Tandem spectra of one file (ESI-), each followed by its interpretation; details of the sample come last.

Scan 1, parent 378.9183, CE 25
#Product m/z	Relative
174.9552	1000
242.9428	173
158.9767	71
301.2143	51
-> Likely inorganic or metal-containing ion. A better scan would help confirm this. (p = 0.78). Observed at 21.3 min.

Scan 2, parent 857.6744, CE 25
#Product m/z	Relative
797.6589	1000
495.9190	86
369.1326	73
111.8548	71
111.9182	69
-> Composition C48H94N2O8P-; not identified further. A better scan would help confirm this. Observed at 21.2 min.

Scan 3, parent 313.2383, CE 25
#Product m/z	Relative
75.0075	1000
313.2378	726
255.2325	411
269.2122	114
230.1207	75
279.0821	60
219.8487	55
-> Likely formula C18H34O4 ([M-H]-, ion C18H33O4-). Observed at 21.3 min.

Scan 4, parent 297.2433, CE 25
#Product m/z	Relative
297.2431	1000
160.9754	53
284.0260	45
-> Best ion formula, uncertain: C18H33O3-. A better scan would help confirm this. Observed at 21.3 min.

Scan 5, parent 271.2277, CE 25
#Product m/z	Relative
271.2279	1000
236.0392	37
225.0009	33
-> Composition C16H31O3-; not identified further. A better scan would help confirm this. Observed at 21.3 min.

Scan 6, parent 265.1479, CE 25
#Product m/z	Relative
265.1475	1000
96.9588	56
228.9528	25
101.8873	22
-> Best ion formula, uncertain: C12H25O4S-. Observed at 21.3 min.

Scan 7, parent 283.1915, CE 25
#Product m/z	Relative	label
283.1924	1000	C16H27O4- (precursor)
239.2014	179	C15H27O2- loss of CO2
265.1810	175	C16H25O3- loss of H2O
221.1913	127	C15H25O- loss of CH2O3
144.9096	105
230.7790	96
143.8602	95
216.0472	94
-> A weak lead: FA 16:2;O2, C16H28O4, [M-H]-. (p = 0.51) The spectrum may be mixed. Observed at 21.3 min.

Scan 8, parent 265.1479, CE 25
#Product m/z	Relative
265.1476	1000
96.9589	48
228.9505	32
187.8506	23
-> Composition C12H25O4S-; not identified further. A better scan would help confirm this. Observed at 21.2 min.

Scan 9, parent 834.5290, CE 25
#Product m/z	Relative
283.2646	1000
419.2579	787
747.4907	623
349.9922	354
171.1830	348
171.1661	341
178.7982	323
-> Best ion formula, uncertain: C46H77NO10P-. Observed at 21.4 min.

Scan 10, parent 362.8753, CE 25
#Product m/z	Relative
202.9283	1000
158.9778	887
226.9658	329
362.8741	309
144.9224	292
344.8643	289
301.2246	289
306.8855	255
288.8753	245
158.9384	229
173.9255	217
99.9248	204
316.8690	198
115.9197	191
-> Likely inorganic or metal-containing ion. (p = 0.80). Observed at 21.3 min.

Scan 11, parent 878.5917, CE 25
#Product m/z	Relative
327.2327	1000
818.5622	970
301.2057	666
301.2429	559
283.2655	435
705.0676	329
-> Composition C49H85NO10P-; not identified further. A better scan would help confirm this. Observed at 21.3 min.

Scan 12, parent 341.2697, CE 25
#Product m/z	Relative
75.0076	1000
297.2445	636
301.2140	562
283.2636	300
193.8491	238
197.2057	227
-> Best ion formula, uncertain: C20H37O4-. A better scan would help confirm this. Observed at 21.3 min.

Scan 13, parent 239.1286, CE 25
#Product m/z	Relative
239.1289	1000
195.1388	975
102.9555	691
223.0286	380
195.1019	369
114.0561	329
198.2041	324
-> Best ion formula, uncertain: C13H19O4-. A better scan would help confirm this. The spectrum may be mixed. Observed at 21.3 min.

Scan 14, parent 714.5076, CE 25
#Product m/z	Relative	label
279.2324	1000	C18H31O2-
255.2324	360	C16H31O2-
301.2294	311
714.5078	283	C39H73NO8P- (precursor)
164.8968	115
-> Likely formula C39H74NO8P ([M-H]-, ion C39H73NO8P-). Class: Glycerophospholipids. (p = 0.96). Observed at 21.4 min.

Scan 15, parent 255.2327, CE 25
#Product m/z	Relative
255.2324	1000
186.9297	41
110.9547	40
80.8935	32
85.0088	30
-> Composition C16H31O2-; not identified further. Possibly formed in the source. Observed at 21.3 min.

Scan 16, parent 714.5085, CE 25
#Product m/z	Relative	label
279.2318	1000	C18H31O2-
255.2330	317	C16H31O2-
714.5089	298	C39H73NO8P- (precursor)
301.2350	243
301.2009	152	C16H29O5-
558.8290	124
390.1301	106
-> Likely formula C39H74NO8P ([M-H]-, ion C39H73NO8P-). Class: Glycerophospholipids. (p = 0.95). Observed at 21.2 min.

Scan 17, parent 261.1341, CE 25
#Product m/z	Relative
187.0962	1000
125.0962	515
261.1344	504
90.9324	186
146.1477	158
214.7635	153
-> Best ion formula, uncertain: C12H21O6-. A better scan would help confirm this. The spectrum may be mixed. Observed at 21.4 min.

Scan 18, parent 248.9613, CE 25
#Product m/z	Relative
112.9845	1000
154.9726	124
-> Likely inorganic or metal-containing ion. A better scan would help confirm this. (p = 0.74) The spectrum may be mixed. Observed at 21.3 min.

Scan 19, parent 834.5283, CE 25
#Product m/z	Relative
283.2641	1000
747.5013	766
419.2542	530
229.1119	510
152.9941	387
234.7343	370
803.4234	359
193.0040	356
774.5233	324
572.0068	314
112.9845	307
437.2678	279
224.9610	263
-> Best ion formula, uncertain: C46H77NO10P-. Observed at 21.2 min.

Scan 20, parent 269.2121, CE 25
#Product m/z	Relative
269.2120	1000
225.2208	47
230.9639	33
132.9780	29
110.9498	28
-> Best ion formula, uncertain: C16H29O3-. A better scan would help confirm this. Observed at 21.3 min.

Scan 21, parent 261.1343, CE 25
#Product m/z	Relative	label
187.0975	1000	C9H15O4- loss of C3H6O2
261.1351	349	C12H21O6- (precursor)
125.0960	309
79.0308	146
154.9753	122
-> Best ion formula, uncertain: C12H21O6-. (p = 0.90) The spectrum may be mixed. Observed at 21.3 min.

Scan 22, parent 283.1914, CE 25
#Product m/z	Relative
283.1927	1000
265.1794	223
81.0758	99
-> Composition C16H27O4-; not identified further. A better scan would help confirm this. Observed at 21.2 min.

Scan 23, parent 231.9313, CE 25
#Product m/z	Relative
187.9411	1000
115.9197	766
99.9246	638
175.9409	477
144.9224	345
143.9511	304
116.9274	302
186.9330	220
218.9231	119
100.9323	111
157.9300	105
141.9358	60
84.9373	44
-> Likely inorganic or metal-containing ion. (p = 0.80). Observed at 21.3 min.

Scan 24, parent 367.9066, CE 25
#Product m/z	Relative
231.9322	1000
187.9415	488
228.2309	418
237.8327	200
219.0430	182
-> Likely inorganic or metal-containing ion. (p = 0.65). Observed at 21.3 min.

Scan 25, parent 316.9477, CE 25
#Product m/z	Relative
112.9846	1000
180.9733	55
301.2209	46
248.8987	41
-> Likely inorganic or metal-containing ion. (p = 0.80). Observed at 21.2 min.

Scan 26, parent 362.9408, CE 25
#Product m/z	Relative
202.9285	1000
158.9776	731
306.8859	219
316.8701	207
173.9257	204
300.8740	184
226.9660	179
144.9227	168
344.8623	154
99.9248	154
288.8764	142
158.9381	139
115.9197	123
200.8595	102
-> Likely inorganic or metal-containing ion. (p = 0.80) The spectrum may be mixed. Observed at 21.3 min.

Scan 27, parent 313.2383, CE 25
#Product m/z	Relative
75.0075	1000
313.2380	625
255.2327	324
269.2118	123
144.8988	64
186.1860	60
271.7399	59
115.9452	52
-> Likely formula C18H34O4 ([M-H]-, ion C18H33O4-). Observed at 21.2 min.

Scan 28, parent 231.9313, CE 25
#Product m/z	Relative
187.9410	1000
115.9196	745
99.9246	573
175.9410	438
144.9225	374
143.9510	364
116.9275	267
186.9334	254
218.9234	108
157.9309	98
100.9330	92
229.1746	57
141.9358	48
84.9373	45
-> Likely inorganic or metal-containing ion. (p = 0.80). Observed at 21.2 min.

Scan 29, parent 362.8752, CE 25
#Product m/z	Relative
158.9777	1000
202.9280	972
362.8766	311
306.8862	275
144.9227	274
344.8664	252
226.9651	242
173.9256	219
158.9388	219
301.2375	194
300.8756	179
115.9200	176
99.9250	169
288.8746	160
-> Likely inorganic or metal-containing ion. (p = 0.80). Observed at 21.4 min.

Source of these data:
Sample origin: Mus musculus
Instrument: Thermo Q Exactive Plus Orbitrap
Run details: material: liver; treatment: 24 h fasting then N-acetylcysteine; genotype: wild type; time: 3 h NAC; method: negative mode, reversed phase C18; chromatography: Reversed phase; ACQUITY UPLC CSH C18 (100 x 2.1mm,1.7um)
Data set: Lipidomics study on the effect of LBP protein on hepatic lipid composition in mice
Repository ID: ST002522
